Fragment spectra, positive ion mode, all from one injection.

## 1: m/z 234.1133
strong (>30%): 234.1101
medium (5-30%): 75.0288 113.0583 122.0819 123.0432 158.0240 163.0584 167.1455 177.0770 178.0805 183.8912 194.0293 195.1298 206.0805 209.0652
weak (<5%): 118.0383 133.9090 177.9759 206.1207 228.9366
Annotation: Precursor loses C2H4 to 206.0805. Formula: undetermined. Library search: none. It comes off at 1.2 min.

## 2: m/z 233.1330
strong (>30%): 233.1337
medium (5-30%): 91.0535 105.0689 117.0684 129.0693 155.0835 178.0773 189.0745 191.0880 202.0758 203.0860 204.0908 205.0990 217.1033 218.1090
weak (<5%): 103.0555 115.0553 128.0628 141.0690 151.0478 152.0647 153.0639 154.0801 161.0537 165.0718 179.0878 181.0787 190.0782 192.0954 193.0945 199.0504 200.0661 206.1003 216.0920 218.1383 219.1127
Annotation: Composition C18H17+; not identified further. This scan alone may not settle the call. It comes off at 3.1 min.

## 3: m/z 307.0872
strong (>30%): 307.0869 [C13H15N4O3S+ (precursor)]
medium (5-30%): 108.0446 [C6H6NO+] 120.0423 [C5H4N4+•] 123.0781 [C6H9N3+•] 124.0852 136.0400 [C7H6NO2+] 184.0074 [C7H6NO3S+] 204.0417 241.1072 [C13H13N4O+ loss of H2O2S]
weak (<5%): 80.0476 82.0657 [C5H8N+] 93.0312 [C4H3N3+•] 95.0608 [C5H7N2+] 96.0679 97.0759 [C5H9N2+] 107.0595 [C6H7N2+] 121.0469 125.0881 133.0646 [C9H9O+] 134.0734 137.0390 146.0832 148.0452 149.0565 184.9821 185.0091 185.1050 186.0469 186.0991 187.0358 196.0906 203.8710 213.1111 214.1151 241.0810 242.1122
Annotation: Composition C13H15N4O3S+; not identified further. It comes off at 2.3 min.

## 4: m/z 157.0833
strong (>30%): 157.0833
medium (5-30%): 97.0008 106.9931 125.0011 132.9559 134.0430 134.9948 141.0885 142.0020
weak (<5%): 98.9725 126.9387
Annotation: Best ion formula, uncertain: C6H14NaO3+. Another ion of the same compound would help confirm this. It comes off at 0.8 min.

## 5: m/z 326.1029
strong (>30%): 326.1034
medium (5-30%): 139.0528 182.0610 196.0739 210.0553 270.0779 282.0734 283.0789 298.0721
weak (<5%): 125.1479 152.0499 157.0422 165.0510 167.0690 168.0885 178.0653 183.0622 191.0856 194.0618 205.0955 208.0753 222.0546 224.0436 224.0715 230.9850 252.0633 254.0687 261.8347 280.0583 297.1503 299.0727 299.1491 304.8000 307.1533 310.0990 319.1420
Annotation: Composition C18H16NO5+; not identified further. This scan alone may not settle the call. It comes off at 2.4 min.

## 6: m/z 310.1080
strong (>30%): 182.0603 [C12H8NO+] 210.0933 238.0864 [C15H12NO2+ loss of C3H4O2] 282.0775 [C16H12NO4+ loss of C2H4] 310.1081 [C18H16NO4+ (precursor)]
medium (5-30%): 154.0677 167.0720 183.0647 194.0588 [C13H8NO+] 195.0627 210.0555 [C13H8NO2+] 236.0715 [C15H10NO2+ loss of C3H6O2] 239.0928 [C15H13NO2+•]
weak (<5%): 91.0524 139.0523 145.0619 155.0861 166.0650 168.0843 169.0603 174.9830 180.0791 181.0602 184.0575 186.0370 189.0863 191.0695 208.0736 211.0588 211.0948 238.0459 240.0993 254.0803 283.0793
Annotation: Best ion formula, uncertain: C18H16NO4+. It comes off at 2.5 min.

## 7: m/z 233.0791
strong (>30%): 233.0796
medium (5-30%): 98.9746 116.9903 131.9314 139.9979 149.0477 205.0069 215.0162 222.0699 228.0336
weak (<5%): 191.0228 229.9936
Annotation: Best ion formula, uncertain: C11H14NaO4+. Another ion of the same compound would help confirm this. It comes off at 2.8 min.

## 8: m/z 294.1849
strong (>30%): 276.1754 [C20H22N+ loss of H2O]
medium (5-30%): 216.0966 231.1185 277.1802 294.1847 [C20H24NO+ (precursor)]
weak (<5%): 84.0802 88.0755 143.0958 165.0648 184.1205 191.1057 193.0771 202.0901 204.0499 210.1811 215.0889 215.1166 231.0750 237.1153 251.0611 253.1051 265.2385 275.1771 278.0822 289.0002 291.0955 292.0936
Annotation: C20H24NO+; most likely C20H23NO as [M+H]+. No structure assigned. It comes off at 2.9 min.
Candidates for C20H23NO [M+H]+, with the chance of each: E-10-Hydroxyamitriptyline, CN(C)CCC=C1c2ccccc2CC(O)c2ccccc21 (0.25); Quifenadine, OC(c1ccccc1)(c1ccccc1)C1CN2CCC1CC2 (0.18); CN(C)CCCC1(O)c2ccccc2C=Cc2ccccc21 (0.06); none of these (0.51)

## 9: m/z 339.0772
strong (>30%): 156.0771 [C6H10N3O2+] 339.0776 [C13H15N4O5S+ (precursor)]
medium (5-30%): 81.0355 93.0340 [C6H5O+] 119.0354 [C5H3N4+] 120.0421 123.0449 [C7H7O2+] 137.0088 [C4HN4O2+] 141.0609 154.0600 [C6H8N3O2+] 155.0674 157.0586 170.0521 173.0624 197.0810 203.0740 219.0592 [C11H11N2OS+] 256.1154 278.9008 321.1685 337.1008
weak (<5%): 140.0183 145.0960 157.0836 201.0531 215.0625 [C12H11N2S+] 219.0262 [C9H5N3O4+•] 237.8378 253.0426 273.0943 290.9938 333.6900 337.2090
Annotation: C13H15N4O5S+; most likely C13H14N4O5S as [M+H]+. No structure assigned. It comes off at 2.8 min.
Candidates for C13H14N4O5S [M+H]+, with the chance of each: COc1cc(NS(=O)(=O)c2ccc(NC=O)cc2)nc(OC)n1 (0.19); COc1cc(OC)nc(NS(=O)(=O)c2ccc(NC=O)cc2)n1 (in silico) (0.11); 4-[(2,6-dimethoxypyrimidin-4-yl)sulfamoyl]benzamide, COc1cc(NS(=O)(=O)c2ccc(C(N)=O)cc2)nc(OC)n1 (0.04); none of these (0.66)

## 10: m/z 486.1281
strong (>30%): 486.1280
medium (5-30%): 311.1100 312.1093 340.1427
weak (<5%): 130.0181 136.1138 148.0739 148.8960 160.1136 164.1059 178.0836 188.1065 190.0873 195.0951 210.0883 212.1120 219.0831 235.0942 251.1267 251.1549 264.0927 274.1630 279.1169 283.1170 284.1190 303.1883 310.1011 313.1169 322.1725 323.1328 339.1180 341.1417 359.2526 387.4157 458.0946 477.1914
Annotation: Precursor loses C2H4 to 458.0946. Formula: undetermined. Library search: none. It comes off at 2.6 min.

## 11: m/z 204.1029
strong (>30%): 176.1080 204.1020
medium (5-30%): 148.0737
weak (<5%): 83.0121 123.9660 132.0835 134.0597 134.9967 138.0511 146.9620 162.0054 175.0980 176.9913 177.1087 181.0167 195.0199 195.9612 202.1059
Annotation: Best ion formula, uncertain: C12H14NO2+. It comes off at 0.9 min.

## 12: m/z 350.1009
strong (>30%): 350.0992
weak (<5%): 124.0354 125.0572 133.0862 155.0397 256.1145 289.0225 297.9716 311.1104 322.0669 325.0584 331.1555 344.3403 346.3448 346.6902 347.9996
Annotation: Composition C18H17NNaO5+; not identified further. Another ion of the same compound would help confirm this. It comes off at 3.1 min.

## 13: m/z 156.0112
strong (>30%): 108.0450 [C6H6NO+ loss of OS] 156.0102 [C6H6NO2S+ (precursor)]
medium (5-30%): 79.0193 80.0517 92.0497 [C6H6N+ loss of O2S] 96.0425 108.0249 113.9618 120.0557
weak (<5%): 81.0327 [C5H5O+ loss of CHNOS] 91.9150 92.1302 93.0519 97.0437 97.0641 132.9565
Annotation: Likely Sulfanilic acid, Nc1ccc(S(=O)(=O)O)cc1 (C6H7NO3S, [M+H-H2O]+). This scan alone may not settle the call. It comes off at 2.5 min.
Candidates for C6H7NO3S [M+H-H2O]+, with the chance of each: Sulfanilic acid, Nc1ccc(S(=O)(=O)O)cc1 (0.80); none of these (0.20)

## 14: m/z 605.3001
strong (>30%): 278.1893 [C20H24N+]
medium (5-30%): 105.0709 [C8H9+] 117.0705 [C9H9+] 155.0822 [C7H11N2O2+] 178.0781 191.0903 [C8H15O5+] 217.0967 [C12H13N2O2+] 233.1329 [C18H17+] 234.1332 [C10H20NO5+] 279.1939
weak (<5%): 91.0547 129.0713 137.0570 154.0212 156.0917 186.8299 190.0785 192.0543 198.0932 202.0798 204.0902 205.1043 207.1302 215.1058 218.1097 277.9067 284.0975 303.1555 328.1132 350.0823 350.1065 352.1050 474.8655 584.2039 603.3702
Annotation: Best ion formula, uncertain: C33H41N4O7+. This scan alone may not settle the call. It comes off at 3.1 min.

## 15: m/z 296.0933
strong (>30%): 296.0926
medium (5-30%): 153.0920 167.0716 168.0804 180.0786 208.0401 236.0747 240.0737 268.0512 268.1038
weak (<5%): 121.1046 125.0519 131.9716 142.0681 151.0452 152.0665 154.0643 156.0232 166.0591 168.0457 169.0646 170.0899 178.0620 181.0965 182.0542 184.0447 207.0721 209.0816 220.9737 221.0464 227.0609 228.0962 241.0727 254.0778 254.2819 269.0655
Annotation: Best ion formula, uncertain: C17H14NO4+. This scan alone may not settle the call. It comes off at 2.1 min.

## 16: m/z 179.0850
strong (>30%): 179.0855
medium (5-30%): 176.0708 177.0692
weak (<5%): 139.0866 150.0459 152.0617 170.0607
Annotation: Best ion formula, uncertain: C14H11+. It comes off at 3.1 min.
